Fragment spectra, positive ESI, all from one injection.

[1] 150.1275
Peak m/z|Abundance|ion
91.048|0.090|
93.072|0.135|
100.953|0.120|
106.067|0.097|
107.016|0.114|
107.070|0.129|
107.096|0.112|
116.931|0.090|
118.070|0.112|
120.080|0.125|C8H10N+ (C2H6 lost)
125.988|0.112|
133.088|0.103|
134.096|0.912|C9H12N+ (CH4 lost)
134.952|0.135|
135.104|1.000|
136.103|0.131|
137.004|0.049|
146.996|0.034|
Interpretation: Tentative composition C10H16N+. A better scan would help confirm this. Estimated probability 0.89. RT = 1.6 min

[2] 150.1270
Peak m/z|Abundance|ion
107.076|0.126|
116.931|0.071|
120.079|0.138|
134.098|0.524|C9H12N+ (CH4 lost)
135.104|1.000|
136.108|0.141|
138.166|0.076|
150.130|0.357|
Interpretation: The ion is C10H16N+. A better scan would help confirm this. Estimated probability 0.95. RT = 2.2 min

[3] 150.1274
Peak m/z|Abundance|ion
90.982|0.091|
91.057|0.081|
103.053|0.066|
106.067|0.070|C7H8N+ (C3H8 lost)
108.075|0.082|
116.932|0.067|
117.066|0.089|
118.065|0.064|
120.081|0.146|C8H10N+ (C2H6 lost)
121.086|0.091|
122.098|0.064|C8H12N+ (C2H4 lost)
134.096|0.540|C9H12N+ (CH4 lost)
134.146|0.047|
135.019|0.070|
135.103|1.000|
136.108|0.176|
137.155|0.058|
150.127|0.211|C10H16N+ precursor
Interpretation: Tentative composition C10H16N+. A better scan would help confirm this. Estimated probability 0.61. RT = 2.7 min

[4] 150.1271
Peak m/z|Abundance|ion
93.066|0.060|
103.037|0.077|
106.068|0.102|
107.080|0.082|
116.934|0.125|
118.065|0.178|
120.081|0.160|C8H10N+ (C2H6 lost)
121.089|0.095|
134.098|0.715|C9H12N+ (CH4 lost)
134.945|0.103|
135.104|1.000|
135.132|0.093|
136.106|0.088|
136.936|0.077|
142.999|0.073|
148.132|0.037|
150.129|0.131|C10H16N+ precursor
Interpretation: Tentative composition C10H16N+. A better scan would help confirm this. Estimated probability 0.76. RT = 2.7 min

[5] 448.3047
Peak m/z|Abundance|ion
105.070|0.302|C8H9+
121.099|0.195|C9H13+
125.091|0.213|
137.092|0.302|
149.024|0.284|C8H5O3+
159.116|0.275|C12H15+
166.119|0.189|
171.115|0.257|C13H15+
175.071|0.195|
198.114|0.204|C10H16NO3+
199.150|0.278|C15H19+
209.130|0.364|
213.166|0.311|C16H21+
225.167|0.195|
227.143|0.778|C16H19O+
228.142|0.257|
235.151|0.251|
263.177|0.249|
293.226|0.266|
294.241|0.192|C18H32NO2+
295.237|0.305|
309.247|0.246|
319.245|0.331|
337.251|1.000|C24H33O+
342.158|0.216|
356.252|0.210|
390.187|0.201|
412.282|0.488|C26H38NO3+ (2 H2O lost)
Interpretation: Tentatively glycocholic acid, CC(CCC(=O)NCC(=O)O)C1CCC2C3C(O)CC4CC(O)CCC4(C)C3CC(O)C12C or a related isomer (C26H43NO6, [M+H-H2O]+). Class: Steroids and steroid derivatives. Estimated probability 0.65. RT = 4.7 min

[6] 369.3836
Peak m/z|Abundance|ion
96.088|0.110|
111.083|0.105|
112.988|0.069|
128.150|0.092|
136.087|0.072|
180.027|0.078|
186.091|0.089|
194.857|0.083|
199.050|0.084|
209.995|0.075|
216.927|0.072|
217.153|0.081|
224.090|0.081|
235.133|0.075|
242.902|0.098|
249.937|0.080|
252.941|0.074|
255.089|0.066|
283.117|0.068|
291.907|0.068|
299.191|0.069|
321.215|0.090|
324.326|1.000|C21H42NO+ (C2H7N lost)
325.331|0.234|
327.886|0.071|
337.389|0.068|
359.241|0.086|
369.379|0.093|
Interpretation: Tentative composition C23H49N2O+. Estimated probability 0.69. RT = 5.0 min.
Possible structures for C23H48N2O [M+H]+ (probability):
  Stearamidopropyl dimethylamine, CCCCCCCCCCCCCCCCCC(=O)NCCCN(C)C, p=0.30
  N-[3-(dimethylamino)propyl]-16-methylheptadecanamide, CC(C)CCCCCCCCCCCCCCC(=O)NCCCN(C)C, p=0.07
  none of these, p=0.63

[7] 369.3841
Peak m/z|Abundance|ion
103.124|0.079|C5H15N2+
109.099|0.083|C8H13+
123.081|0.070|C8H11O+
127.078|0.070|
173.115|0.065|
181.083|0.142|
197.044|0.082|
209.085|0.083|
222.116|0.070|
223.914|0.070|
232.865|0.066|
245.124|0.075|
252.128|0.092|
253.137|0.102|
263.205|0.079|
264.969|0.086|
267.268|0.070|C18H35O+
270.921|0.095|
278.866|0.072|
281.896|0.066|
283.267|0.078|
284.122|0.086|
313.197|0.066|
324.146|0.066|
324.326|1.000|C21H42NO+ (C2H7N lost)
325.324|0.108|C20H41N2O+ (C3H8 lost)
333.176|0.070|
349.225|0.065|
Interpretation: Tentative composition C23H49N2O+. Estimated probability 0.87. RT = 5.1 min.
Possible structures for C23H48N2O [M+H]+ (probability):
  Stearamidopropyl dimethylamine, CCCCCCCCCCCCCCCCCC(=O)NCCCN(C)C, p=0.30
  N-[3-(dimethylamino)propyl]-16-methylheptadecanamide, CC(C)CCCCCCCCCCCCCCC(=O)NCCCN(C)C, p=0.13
  none of these, p=0.57

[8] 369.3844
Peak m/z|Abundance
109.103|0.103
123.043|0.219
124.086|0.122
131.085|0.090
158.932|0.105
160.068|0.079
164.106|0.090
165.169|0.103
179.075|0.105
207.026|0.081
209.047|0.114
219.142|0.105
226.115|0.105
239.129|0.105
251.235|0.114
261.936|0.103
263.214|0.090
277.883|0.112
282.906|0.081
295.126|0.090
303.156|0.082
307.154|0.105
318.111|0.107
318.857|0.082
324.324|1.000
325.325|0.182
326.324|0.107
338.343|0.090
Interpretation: Tentative composition C23H49N2O+. A better scan would help confirm this. Much of the strong signal is not assigned to this ion. RT = 5.1 min

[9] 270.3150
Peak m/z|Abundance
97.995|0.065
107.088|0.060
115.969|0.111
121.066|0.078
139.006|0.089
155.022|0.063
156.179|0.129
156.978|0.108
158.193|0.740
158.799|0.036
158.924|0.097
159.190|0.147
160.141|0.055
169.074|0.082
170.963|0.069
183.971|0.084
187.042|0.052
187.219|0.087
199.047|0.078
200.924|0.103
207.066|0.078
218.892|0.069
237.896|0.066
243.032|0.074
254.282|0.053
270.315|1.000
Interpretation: Tentative composition C18H40N+. A better scan would help confirm this. Much of the strong signal is not assigned to this ion. RT = 5.9 min

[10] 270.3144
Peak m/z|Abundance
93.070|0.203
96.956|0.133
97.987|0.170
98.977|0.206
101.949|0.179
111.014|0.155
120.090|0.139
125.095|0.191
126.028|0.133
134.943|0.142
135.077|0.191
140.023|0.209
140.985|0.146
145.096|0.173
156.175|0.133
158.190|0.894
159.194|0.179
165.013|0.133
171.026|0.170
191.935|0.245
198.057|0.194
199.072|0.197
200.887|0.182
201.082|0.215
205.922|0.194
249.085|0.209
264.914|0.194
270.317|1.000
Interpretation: Tentative composition C18H40N+. Much of the strong signal is not assigned to this ion. RT = 5.9 min

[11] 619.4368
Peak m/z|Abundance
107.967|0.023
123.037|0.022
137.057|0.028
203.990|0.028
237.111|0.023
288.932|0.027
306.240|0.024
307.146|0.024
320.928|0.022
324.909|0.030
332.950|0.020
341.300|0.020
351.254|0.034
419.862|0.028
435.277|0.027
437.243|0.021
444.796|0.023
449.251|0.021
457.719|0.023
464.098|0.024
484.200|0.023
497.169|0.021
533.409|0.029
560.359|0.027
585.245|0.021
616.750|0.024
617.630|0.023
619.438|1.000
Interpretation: Tentative composition C33H64O8P+. Another ion of the same compound would help confirm this. RT = 7.2 min

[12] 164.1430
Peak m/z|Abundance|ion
106.065|0.082|C7H8N+ (C4H10 lost)
107.076|0.105|
108.081|0.085|C7H10N+ (C4H8 lost)
115.060|0.084|
119.082|0.117|
120.080|0.078|C8H10N+ (C3H8 lost)
121.090|0.180|
121.962|0.110|
122.116|0.098|
126.968|0.091|
132.080|0.071|
133.079|0.073|
134.097|0.697|C9H12N+ (C2H6 lost)
135.105|1.000|
136.108|0.114|
143.168|0.028|
148.116|0.101|
149.115|0.119|
151.095|0.075|
164.145|0.331|
Interpretation: Ion C11H18N+, likely [M+H]+ of C11H17N; structure open. A better scan would help confirm this. Estimated probability 0.91. RT = 9.4 min

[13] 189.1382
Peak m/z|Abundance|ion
118.063|0.101|C8H8N+ (C4H9N lost)
118.967|0.108|
120.081|0.162|C8H10N+ (C4H7N lost)
133.088|0.099|
134.096|1.000|C9H12N+ (C3H5N lost)
134.172|0.056|
135.100|0.130|
144.084|0.079|
149.119|0.470|
149.198|0.036|
150.103|0.121|
150.120|0.117|
159.090|0.151|C10H11N2+ (C2H6 lost)
160.116|0.146|
161.087|0.112|
161.145|0.083|
173.104|0.135|
175.134|0.164|
179.093|0.079|
189.135|0.135|
Interpretation: Ion C12H17N2+, likely [M+H]+ of C12H16N2; structure open. Estimated probability 0.77. RT = 9.7 min.
Possible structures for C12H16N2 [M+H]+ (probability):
  Ipidacrine, Nc1c2c(nc3c1CCC3)CCCC2, p=0.26
  none of these, p=0.74

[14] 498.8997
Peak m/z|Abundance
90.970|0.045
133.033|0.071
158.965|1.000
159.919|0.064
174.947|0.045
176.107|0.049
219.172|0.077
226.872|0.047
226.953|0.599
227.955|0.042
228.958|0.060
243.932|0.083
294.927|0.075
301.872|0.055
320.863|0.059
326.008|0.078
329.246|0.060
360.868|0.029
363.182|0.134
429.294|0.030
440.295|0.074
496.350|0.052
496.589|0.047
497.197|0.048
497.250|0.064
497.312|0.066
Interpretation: Reads as inorganic or metal-containing ion. A better scan would help confirm this. Estimated probability 0.71. RT = 9.8 min

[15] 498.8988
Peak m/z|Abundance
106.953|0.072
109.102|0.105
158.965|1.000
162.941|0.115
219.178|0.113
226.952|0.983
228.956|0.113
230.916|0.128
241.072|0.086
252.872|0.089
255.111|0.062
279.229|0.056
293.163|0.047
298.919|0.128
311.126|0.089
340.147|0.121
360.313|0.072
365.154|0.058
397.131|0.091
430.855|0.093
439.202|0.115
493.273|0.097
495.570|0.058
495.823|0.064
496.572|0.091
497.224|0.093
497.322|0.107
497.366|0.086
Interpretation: Reads as inorganic or metal-containing ion. A better scan would help confirm this. Estimated probability 0.70. RT = 9.8 min

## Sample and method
Organism: Acropora yongei
Instrument: maXis
Material: coral tissue extract
Method: C18 UPLC, positive ESI, maXis Q-TOF
Extract: 70% methanol
Title: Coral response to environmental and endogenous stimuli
Tags: coral, bleaching, growth, ontogeny
Accession: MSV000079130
